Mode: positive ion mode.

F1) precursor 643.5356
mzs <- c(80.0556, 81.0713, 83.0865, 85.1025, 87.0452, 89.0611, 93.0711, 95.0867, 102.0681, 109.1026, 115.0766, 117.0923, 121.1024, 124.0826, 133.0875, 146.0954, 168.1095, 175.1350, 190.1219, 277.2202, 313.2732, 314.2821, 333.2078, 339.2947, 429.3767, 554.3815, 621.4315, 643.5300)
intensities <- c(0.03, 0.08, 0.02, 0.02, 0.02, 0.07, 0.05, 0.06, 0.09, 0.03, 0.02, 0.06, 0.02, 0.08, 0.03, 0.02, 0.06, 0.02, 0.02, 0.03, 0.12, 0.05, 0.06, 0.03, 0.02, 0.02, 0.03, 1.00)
Tentative composition C37H72NO7+. What was isolated is the M+1 isotope of that ion. RT 6.6 min.

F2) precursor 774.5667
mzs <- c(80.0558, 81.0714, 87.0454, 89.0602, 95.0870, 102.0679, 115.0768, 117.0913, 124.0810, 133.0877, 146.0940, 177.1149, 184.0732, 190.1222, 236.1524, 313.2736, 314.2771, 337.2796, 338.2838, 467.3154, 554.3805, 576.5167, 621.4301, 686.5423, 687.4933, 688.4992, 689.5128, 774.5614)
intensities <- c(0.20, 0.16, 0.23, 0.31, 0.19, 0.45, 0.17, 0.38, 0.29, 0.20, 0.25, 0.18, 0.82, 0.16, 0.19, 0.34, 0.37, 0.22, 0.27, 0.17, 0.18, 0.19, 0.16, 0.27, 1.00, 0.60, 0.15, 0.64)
Small ions: 117.0913 C6H13O2+, 89.0602 C4H9O2+. No formula scored well. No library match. RT 7.4 min.

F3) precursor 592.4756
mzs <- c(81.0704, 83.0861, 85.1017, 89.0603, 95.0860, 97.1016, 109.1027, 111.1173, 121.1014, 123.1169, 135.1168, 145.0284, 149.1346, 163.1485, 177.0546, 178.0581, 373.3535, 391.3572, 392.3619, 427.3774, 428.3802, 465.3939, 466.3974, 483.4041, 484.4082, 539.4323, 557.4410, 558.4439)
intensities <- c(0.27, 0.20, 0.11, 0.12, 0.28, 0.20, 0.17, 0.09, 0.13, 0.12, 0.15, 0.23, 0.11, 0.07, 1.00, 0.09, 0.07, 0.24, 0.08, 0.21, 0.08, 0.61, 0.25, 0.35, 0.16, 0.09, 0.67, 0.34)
ann <- c("C6H9+", "C6H11+", "C6H13+", NA, "C7H11+", "C7H13+", NA, "C8H15+", "C9H13+", "C9H15+", "C10H15+", "C9H5O2+", NA, "C12H19+", "C10H9O3+", NA, NA, NA, NA, "C26H51O4+", NA, "C29H53O4+", NA, "C29H55O5+", NA, "C32H59O6+ (loss of 2 H2O + NH3)", "C32H61O7+ (loss of H2O + NH3)", NA)
Tentatively bis[(2S)-2,3-dihydroxypropyl] hexacosanedioate, O=C(CCCCCCCCCCCCCCCCCCCCCCCCC(=O)OCC(O)CO)OCC(O)CO or a related isomer (C32H62O8, [M+NH4]+). RT 5.9 min.
Candidates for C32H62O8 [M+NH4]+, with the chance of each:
- bis[(2S)-2,3-dihydroxypropyl] hexacosanedioate, O=C(CCCCCCCCCCCCCCCCCCCCCCCCC(=O)OCC(O)CO)OCC(O)CO (0.35)
- none of these (0.65)

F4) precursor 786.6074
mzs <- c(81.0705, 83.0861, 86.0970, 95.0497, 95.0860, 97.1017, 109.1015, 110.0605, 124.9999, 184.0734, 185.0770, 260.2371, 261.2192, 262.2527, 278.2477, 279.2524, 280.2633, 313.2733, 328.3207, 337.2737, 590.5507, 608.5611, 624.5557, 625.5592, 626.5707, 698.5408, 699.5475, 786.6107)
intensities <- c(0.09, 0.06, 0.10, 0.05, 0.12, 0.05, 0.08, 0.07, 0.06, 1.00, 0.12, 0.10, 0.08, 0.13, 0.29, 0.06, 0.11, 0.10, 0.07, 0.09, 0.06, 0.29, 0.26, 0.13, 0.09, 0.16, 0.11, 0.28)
Losses from the precursor: C6H10O5 to 624.5557. Small ions: 110.0605 C6H8NO+, 109.1015 C8H13+, 97.1017 C7H13+, 95.0860 C7H11+, 95.0497 C6H7O+, 86.0970 C5H12N+, 83.0861 C6H11+, 81.0705 C6H9+. No formula scored well. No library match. RT 7.2 min.

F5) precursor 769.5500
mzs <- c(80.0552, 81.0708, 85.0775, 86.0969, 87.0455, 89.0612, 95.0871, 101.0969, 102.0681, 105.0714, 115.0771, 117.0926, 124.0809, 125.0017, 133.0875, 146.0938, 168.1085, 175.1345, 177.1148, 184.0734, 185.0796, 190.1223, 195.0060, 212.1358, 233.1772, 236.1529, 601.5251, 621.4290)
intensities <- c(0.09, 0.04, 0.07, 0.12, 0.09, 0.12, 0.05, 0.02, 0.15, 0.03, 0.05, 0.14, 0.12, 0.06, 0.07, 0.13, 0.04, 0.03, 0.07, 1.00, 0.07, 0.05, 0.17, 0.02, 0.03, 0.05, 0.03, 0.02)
ann <- c(NA, NA, NA, "C5H12N+", NA, NA, NA, NA, NA, NA, NA, NA, NA, NA, NA, NA, NA, NA, NA, "C5H15NO4P+", NA, "C12H16NO+", "C5H8O6P+", NA, NA, NA, NA, NA)
Likely formula C42H74NO8P ([M+NH4]+, ion C42H78N2O8P+). Class: Glycerophospholipids. RT 6.3 min.

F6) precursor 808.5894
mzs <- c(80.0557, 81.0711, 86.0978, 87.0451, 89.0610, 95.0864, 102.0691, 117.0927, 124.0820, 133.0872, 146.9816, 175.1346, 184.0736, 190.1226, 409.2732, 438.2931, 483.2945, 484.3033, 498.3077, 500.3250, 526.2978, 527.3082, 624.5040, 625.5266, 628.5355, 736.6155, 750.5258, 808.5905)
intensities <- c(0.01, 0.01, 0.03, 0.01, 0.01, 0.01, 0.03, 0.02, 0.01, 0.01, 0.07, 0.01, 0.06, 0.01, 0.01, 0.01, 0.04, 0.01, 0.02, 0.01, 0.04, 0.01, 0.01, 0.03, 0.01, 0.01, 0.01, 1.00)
Small ions: 95.0864 C7H11+, 87.0451 C4H7O2+. No formula scored well. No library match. RT 7.1 min.

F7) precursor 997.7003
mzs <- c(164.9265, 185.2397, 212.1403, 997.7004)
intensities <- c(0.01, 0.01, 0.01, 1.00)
Ion formula C50H102NaO17+; adduct and structure open. Another ion of the same compound would help confirm this. RT 6.2 min.

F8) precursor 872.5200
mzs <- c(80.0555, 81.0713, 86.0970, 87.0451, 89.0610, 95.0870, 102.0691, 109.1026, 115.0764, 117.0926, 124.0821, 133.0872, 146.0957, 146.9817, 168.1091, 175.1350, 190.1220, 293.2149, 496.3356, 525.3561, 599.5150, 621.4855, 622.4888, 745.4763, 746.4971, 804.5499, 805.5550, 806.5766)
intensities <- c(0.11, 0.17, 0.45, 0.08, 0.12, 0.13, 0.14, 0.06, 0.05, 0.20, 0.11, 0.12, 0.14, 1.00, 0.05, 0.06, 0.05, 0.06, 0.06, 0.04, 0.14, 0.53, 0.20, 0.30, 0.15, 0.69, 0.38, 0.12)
Small ions: 115.0764 C6H11O2+, 87.0451 C4H7O2+, 86.0970 C5H12N+. No formula scored well. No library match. RT 7.7 min.

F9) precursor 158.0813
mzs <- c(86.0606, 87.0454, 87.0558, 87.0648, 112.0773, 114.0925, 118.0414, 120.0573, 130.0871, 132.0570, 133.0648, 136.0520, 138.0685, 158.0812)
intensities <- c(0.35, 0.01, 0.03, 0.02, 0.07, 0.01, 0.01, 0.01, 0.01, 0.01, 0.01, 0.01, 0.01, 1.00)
ann <- c("C4H8NO+ (loss of C3H4O2)", NA, NA, NA, NA, NA, NA, NA, NA, NA, NA, NA, NA, "C7H12NO3+ (precursor)")
Tentative composition C7H12NO3+. May be an in-source fragment. RT 6.8 min.

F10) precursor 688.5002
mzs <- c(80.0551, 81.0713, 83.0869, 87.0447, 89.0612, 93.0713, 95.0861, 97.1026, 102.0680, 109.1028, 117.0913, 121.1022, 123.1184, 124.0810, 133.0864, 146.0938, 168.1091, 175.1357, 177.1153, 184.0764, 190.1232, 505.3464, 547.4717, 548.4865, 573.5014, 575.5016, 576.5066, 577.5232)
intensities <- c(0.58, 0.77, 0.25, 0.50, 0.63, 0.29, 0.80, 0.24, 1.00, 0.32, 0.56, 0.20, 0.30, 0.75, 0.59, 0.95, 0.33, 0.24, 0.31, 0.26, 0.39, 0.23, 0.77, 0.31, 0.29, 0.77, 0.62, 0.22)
Tentative composition C38H72O8P+. What was isolated is the M+1 isotope of that ion. RT 7.0 min.

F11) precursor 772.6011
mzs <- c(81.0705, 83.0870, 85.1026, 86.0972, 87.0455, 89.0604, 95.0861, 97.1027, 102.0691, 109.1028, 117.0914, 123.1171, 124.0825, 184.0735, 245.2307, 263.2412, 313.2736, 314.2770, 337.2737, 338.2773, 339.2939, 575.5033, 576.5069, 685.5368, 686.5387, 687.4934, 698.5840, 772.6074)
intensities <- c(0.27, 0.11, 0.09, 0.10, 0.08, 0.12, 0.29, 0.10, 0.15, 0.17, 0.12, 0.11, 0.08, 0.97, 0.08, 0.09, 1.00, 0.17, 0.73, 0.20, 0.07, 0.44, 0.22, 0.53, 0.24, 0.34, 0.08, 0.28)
Small ions: 123.1171 C9H15+, 117.0914 C6H13O2+, 95.0861 C7H11+, 89.0604 C4H9O2+, 86.0972 C5H12N+, 81.0705 C6H9+. No formula scored well. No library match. RT 7.2 min.

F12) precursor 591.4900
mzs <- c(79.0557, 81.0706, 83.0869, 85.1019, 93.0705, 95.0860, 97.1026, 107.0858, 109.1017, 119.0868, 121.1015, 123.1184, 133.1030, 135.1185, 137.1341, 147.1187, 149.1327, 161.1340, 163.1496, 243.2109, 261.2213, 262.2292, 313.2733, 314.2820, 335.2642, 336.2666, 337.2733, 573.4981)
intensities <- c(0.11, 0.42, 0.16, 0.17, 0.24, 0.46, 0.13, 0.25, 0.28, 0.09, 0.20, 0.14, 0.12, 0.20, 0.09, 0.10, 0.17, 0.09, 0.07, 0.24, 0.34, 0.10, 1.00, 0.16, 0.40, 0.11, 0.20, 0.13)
Small ions: 149.1327 C11H17+, 121.1015 C9H13+, 109.1017 C8H13+, 107.0858 C8H11+, 95.0860 C7H11+, 93.0705 C7H9+, 85.1019 C6H13+, 81.0706 C6H9+. No formula scored well. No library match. RT 6.7 min.

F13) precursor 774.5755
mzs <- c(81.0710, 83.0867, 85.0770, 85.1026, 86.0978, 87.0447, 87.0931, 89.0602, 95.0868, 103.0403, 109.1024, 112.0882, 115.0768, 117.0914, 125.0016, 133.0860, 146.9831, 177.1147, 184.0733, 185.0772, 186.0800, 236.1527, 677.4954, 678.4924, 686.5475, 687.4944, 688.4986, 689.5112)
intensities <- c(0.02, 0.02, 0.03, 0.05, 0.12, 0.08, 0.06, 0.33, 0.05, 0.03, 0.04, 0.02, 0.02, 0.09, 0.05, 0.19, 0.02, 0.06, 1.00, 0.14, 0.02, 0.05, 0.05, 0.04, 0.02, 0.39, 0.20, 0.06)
Small ions: 117.0914 C6H13O2+, 89.0602 C4H9O2+, 87.0447 C4H7O2+. No formula scored well. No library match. RT 5.9 min.

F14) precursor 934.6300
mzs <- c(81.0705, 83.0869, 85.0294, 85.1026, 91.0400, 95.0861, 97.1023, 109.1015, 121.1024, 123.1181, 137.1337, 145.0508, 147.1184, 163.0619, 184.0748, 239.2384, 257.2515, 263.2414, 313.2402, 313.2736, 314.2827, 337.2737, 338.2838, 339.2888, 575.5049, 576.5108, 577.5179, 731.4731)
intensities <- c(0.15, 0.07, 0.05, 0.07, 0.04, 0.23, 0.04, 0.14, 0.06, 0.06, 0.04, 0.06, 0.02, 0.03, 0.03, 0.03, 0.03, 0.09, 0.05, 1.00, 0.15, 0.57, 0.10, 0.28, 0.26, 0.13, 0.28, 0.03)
Small ions: 109.1015 C8H13+, 95.0861 C7H11+, 81.0705 C6H9+. No formula scored well. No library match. RT 7.5 min.

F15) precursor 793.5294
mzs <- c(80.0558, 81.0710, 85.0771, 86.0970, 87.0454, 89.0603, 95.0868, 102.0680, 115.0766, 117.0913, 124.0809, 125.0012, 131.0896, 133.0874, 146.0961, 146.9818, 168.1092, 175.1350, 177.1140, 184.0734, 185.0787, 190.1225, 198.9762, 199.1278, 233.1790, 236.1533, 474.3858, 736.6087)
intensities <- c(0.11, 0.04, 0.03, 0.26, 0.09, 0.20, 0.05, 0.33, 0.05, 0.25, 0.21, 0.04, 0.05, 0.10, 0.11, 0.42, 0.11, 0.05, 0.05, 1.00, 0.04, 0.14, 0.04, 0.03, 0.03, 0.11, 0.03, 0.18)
Small ions: 146.0961 C10H12N+, 117.0913 C6H13O2+, 89.0603 C4H9O2+, 86.0970 C5H12N+. No formula scored well. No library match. RT 7.3 min.

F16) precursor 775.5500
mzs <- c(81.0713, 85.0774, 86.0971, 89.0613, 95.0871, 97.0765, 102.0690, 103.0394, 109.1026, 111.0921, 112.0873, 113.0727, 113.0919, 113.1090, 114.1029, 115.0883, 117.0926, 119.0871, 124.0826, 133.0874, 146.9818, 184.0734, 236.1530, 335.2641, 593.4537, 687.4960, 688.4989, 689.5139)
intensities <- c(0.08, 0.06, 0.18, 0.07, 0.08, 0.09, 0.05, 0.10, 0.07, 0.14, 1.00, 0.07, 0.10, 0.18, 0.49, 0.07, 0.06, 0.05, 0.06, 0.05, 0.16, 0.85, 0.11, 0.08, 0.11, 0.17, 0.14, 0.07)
Small ions: 114.1029 C5H12N3+, 112.0873 C5H10N3+, 111.0921 C6H11N2+, 103.0394 C4H7O3+, 97.0765 C5H9N2+, 86.0971 C5H12N+. No formula scored well. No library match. RT 6.0 min.

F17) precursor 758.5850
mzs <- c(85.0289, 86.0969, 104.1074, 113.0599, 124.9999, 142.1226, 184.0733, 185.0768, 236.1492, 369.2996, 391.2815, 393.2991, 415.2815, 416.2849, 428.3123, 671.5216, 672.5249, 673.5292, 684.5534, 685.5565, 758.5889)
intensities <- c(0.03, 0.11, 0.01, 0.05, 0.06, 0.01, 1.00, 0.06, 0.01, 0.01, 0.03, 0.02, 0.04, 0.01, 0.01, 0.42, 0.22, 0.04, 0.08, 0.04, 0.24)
Small ions: 113.0599 C6H9O2+, 86.0969 C5H12N+. No formula scored well. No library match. RT 7.3 min.

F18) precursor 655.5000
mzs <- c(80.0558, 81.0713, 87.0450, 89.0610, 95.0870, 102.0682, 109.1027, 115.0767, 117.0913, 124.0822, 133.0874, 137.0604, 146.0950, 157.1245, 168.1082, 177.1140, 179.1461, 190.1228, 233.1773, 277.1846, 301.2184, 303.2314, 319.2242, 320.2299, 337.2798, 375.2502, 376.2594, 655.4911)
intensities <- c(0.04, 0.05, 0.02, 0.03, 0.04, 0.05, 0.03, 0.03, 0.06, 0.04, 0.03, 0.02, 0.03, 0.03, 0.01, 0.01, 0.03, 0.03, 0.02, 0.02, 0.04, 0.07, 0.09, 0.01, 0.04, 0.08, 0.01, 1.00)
Small ions: 117.0913 C6H13O2+, 87.0450 C4H7O2+. No formula scored well. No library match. RT 6.4 min.

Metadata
Organism: Zea mays
Acquired on: Q-Exactive
Method: Q-Exactive LC-MS/MS
Health: healthy
Project: 3D-Maize I
Tags: Maize, Metabolomics, LC-MS/MS
